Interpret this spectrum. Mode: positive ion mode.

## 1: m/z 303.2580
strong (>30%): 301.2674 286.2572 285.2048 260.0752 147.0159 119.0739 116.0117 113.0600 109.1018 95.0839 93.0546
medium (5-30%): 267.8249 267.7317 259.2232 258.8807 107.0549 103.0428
By mass alone: 93.0546 C3H9O3+. tR 29.1 min.

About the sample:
The study covers: Salinispora, Pseudomonas stutzeri, Pseudomonas plecoglossicida, Bacillus velezensis
Acquired on: micrOTOF-Q II
Study design: Marine bacterial isolates were grown in A1 liquid medium and extracted with ethyl acetate for molecular networking. The runs cover different isolates plus a medium control.
Preparation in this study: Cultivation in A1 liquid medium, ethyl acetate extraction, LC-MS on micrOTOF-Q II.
Sample: extract: ethyl acetate; material: culture extract; medium: A1 liquid medium
Project: Dataset Creation from GNPS Molcular Networking - LOTE03
Tags: Marine, Bacteria
